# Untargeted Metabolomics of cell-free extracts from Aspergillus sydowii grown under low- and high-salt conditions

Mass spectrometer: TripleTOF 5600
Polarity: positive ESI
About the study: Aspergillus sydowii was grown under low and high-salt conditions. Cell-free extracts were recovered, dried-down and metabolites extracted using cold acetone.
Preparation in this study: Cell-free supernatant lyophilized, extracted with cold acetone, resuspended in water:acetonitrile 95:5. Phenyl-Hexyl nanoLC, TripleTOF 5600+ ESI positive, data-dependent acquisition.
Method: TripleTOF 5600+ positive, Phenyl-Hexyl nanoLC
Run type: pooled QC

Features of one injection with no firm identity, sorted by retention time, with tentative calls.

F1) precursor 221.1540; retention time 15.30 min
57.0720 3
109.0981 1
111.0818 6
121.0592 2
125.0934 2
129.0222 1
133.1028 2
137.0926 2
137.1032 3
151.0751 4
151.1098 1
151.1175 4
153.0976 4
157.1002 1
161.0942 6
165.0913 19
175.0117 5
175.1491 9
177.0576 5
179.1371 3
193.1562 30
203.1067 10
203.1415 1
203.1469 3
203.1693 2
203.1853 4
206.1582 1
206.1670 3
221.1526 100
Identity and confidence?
The ion is C14H21O2+. This scan alone may not settle the call.

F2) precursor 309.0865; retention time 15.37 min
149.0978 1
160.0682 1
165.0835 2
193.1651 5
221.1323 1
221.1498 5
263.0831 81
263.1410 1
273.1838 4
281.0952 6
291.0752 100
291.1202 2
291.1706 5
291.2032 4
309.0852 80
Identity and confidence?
Neutral losses: H2O to 291.0752, CH2O2 to 263.0831. Tentative formulas, best first: C17H13N2O4+, score 0.96. Top candidate: [M+H]+ of C17H12N2O4. Assuming C17H13N2O4+: peaks explained: 291.0752 C17H11N2O3+, 263.0831 C16H11N2O2+. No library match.

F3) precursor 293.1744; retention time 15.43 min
109.0998 3
137.1014 3
147.0752 2
159.1178 5 C12H15+
165.1241 3
173.0881 2
175.1441 2
177.1229 5
181.1200 2
187.1432 3
188.0186 2
201.1607 2
202.0941 2
202.1087 3
205.0935 2
211.1436 4
211.1615 4
217.1388 3
219.1635 7
219.1754 3 C15H23O+
219.1868 2
229.1101 5
229.1581 35 C16H21O+
229.2020 3
235.0161 3
235.0367 2
235.1567 4
239.1555 2
247.1090 5
247.1708 60 C16H23O2+
257.1552 9 C17H21O2+
257.1848 10
275.1602 20
275.1873 4
275.2040 25
293.1738 100 C17H25O4+ (precursor)
Best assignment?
Likely formula C17H24O4 ([M+H]+, ion C17H25O4+). Confidence 0.85.

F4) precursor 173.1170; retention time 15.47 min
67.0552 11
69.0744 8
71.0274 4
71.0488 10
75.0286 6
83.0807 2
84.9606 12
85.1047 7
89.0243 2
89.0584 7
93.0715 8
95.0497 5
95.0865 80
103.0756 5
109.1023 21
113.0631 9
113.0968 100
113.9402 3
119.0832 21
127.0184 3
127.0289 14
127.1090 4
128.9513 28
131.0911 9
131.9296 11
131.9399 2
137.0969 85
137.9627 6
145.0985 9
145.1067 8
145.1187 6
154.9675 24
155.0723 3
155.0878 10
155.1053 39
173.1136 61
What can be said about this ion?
Neutral losses: 2 H2O to 137.0969, C2H4O2 to 113.0968, CH2O2 + H2O to 109.1023. Tentative formulas, best first: C9H17O3+, score 0.90. Top candidate: [M+H]+ of C9H16O3. Assuming C9H17O3+: main product ions: 137.0969 C9H13O+, 113.0968 C7H13O+, 109.1023 C8H13+, 103.0756 C5H11O2+, 95.0865 C7H11+, 95.0497 C6H7O+, 71.0488 C4H7O+, 67.0552 C5H7+. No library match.

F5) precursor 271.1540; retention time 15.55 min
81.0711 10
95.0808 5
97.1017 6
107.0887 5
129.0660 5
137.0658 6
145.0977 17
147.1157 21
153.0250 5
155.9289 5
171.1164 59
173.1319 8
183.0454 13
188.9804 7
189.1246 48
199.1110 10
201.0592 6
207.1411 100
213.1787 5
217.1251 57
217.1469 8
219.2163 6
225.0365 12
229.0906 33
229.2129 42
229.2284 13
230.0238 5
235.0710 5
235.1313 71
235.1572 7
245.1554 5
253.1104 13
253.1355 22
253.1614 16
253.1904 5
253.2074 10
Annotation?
Fragments with one fitting formula: 97.1017 C7H13+, 81.0711 C6H9+. No formula scored well. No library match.

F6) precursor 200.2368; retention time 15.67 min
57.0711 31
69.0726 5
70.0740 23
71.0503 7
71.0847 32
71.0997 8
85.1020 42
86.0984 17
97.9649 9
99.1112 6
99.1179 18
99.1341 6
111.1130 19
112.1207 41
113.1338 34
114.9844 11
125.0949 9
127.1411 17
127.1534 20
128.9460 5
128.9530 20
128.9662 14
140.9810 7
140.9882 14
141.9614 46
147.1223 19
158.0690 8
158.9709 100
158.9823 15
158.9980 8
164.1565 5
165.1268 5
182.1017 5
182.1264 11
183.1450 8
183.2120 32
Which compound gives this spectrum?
Fragments with one fitting formula: 113.1338 C8H17+, 99.1179 C7H15+, 85.1020 C6H13+, 71.0847 C5H11+, 57.0711 C4H9+. No formula scored well. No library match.

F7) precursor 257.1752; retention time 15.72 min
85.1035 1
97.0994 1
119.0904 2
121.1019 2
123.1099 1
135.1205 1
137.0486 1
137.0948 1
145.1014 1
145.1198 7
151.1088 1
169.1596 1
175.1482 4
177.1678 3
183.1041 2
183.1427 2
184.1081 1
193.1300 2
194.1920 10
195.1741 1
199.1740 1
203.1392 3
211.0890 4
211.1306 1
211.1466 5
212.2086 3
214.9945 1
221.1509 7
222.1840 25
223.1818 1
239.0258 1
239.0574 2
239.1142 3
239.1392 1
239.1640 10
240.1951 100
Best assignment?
Tentative composition C14H25O4+. This scan alone may not settle the call. Much of the strong signal is not assigned to this ion.

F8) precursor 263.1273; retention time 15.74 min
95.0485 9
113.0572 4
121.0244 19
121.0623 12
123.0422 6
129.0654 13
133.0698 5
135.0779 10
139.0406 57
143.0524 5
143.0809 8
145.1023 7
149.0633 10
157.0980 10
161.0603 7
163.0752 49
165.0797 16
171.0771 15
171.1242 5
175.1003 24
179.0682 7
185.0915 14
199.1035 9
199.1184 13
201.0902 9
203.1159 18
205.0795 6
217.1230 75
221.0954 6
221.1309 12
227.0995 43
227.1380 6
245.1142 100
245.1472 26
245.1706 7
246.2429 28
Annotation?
Neutral losses: CH2O2 to 217.1230. Fragments with one fitting formula: 145.1023 C11H13+. No formula scored well. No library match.

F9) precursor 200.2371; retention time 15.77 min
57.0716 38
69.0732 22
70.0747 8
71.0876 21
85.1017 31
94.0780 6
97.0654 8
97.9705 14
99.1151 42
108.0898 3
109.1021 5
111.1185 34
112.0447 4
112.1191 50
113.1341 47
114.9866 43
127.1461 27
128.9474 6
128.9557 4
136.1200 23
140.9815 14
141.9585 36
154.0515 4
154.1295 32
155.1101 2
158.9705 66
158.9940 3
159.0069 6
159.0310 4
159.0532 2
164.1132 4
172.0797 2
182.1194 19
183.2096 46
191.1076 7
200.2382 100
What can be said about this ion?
Tentative composition C13H30N+. This scan alone may not settle the call.

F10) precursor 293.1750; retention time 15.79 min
161.0934 1
169.0998 1
169.1092 1
173.1003 4
178.0840 2
201.1637 3
205.1602 3
211.1516 7
219.1720 3
219.1852 2
229.1584 18 C16H21O+
229.1859 1
235.0226 2
247.0292 4
247.1691 100 C16H23O2+
257.1786 3
257.1945 2
275.1270 2
275.1653 3
275.1936 9
275.2265 2
293.1768 38 C17H25O4+ (precursor)
Annotation?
Likely formula C17H24O4 ([M+H]+, ion C17H25O4+). Confidence 0.82.
Chance of each structure for C17H24O4 [M+H]+: CC1=C(C2(C)OC(=O)C3CCCCC32)C(C(=O)O)CCC1: 7%; CC1(C(=O)O)CCCC2(C)C3CC(O)C(=O)C=C3CCC12 (in silico): 3%; not listed: 90%

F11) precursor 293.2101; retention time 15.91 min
105.0706 2
107.0829 3
109.0657 3
119.0848 2
121.1056 2
133.1037 3
135.1161 3
143.0930 4
145.1001 5
147.1135 3
149.1003 4
151.1100 2
157.1119 4
159.1141 3
163.1136 2
169.1158 3
171.1059 13
173.1324 5 C13H17+
183.1134 2
187.1494 4
197.1401 3
223.1479 2
229.1856 3
229.1938 3
233.1645 5
239.1806 8 C18H23+
247.1687 3
247.2052 3
254.0933 3
257.1889 17 C18H25O+
265.1487 2
265.2211 3
275.1145 4
275.1603 2
275.1993 100 C18H27O2+
293.2121 38 C18H29O3+ (precursor)
Identity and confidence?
Likely formula C18H28O3 ([M+H]+, ion C18H29O3+). Confidence 0.83.

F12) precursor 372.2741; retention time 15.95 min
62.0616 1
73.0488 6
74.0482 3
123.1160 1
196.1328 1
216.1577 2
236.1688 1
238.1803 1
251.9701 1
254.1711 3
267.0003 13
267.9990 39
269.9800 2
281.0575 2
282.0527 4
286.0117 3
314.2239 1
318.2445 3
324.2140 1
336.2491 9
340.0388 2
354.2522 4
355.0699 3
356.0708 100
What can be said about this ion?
Tentative composition C20H38NO5+. Much of the strong signal is not assigned to this ion.

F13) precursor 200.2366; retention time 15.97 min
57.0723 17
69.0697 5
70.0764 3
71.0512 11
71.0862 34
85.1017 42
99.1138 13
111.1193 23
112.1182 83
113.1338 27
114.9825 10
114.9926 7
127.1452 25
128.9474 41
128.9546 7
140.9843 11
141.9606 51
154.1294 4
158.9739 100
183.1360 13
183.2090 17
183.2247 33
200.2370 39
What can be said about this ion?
The ion is C13H30N+. Much of the strong signal is not assigned to this ion.

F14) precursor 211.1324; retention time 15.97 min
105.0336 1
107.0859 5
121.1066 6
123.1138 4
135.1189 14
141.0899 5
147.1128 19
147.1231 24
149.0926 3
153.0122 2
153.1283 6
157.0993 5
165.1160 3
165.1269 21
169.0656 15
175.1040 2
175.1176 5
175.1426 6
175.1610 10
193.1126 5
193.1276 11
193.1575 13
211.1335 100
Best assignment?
Tentative composition C12H19O3+.

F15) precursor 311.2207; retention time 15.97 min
105.0683 3
119.0912 3
121.1016 4 C9H13+
135.1173 4 C10H15+
143.0912 3
145.1011 4 C11H13+
147.1146 3
149.0952 5 C10H13O+
149.1312 4
151.1089 9
155.1087 2
157.0949 1
163.1116 10 C11H15O+
169.0973 2
171.1122 2
171.1270 5
177.1287 12 C12H17O+
213.1657 5 C16H21+
223.1372 4
229.1862 8
235.1768 8
239.1682 4
248.1082 10
249.1928 1
257.1917 16 C18H25O+
275.2000 100 C18H27O2+
275.2234 15
284.9342 6
293.1998 33
293.2275 20
What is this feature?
Likely formula C18H30O4 ([M+H]+, ion C18H31O4+). Confidence 0.83.

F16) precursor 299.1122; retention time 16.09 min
55.0229 2
83.0510 8
125.0617 7
149.1322 1
217.1234 1
227.0908 100 C11H15O5+
253.1336 1
257.2513 1
263.1581 1
263.1669 3
281.0585 2
281.1028 18 C14H17O6+
281.1827 1
283.0521 16
What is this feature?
Tentatively pentaerythritol triacetate, C=CC(=O)OCC(CO)(COC(=O)C=C)COC(=O)C=C (C14H18O7, [M+H]+). Confidence 0.54.
Chance of each structure for C14H18O7 [M+H]+: pentaerythritol triacetate, C=CC(=O)OCC(CO)(COC(=O)C=C)COC(=O)C=C: 54%; C=CC(=O)OCC(CCO)(COC(=O)C=C)OC(=O)C=C: 7%; C=CC(=O)OCC(CO)C(COC(=O)C=C)OC(=O)C=C: 7%; [5-hydroxy-2,3-di(prop-2-enoyloxy)pentyl] prop-2-enoate, C=CC(=O)OCC(OC(=O)C=C)C(CCO)OC(=O)C=C: 5%; not listed: 27%
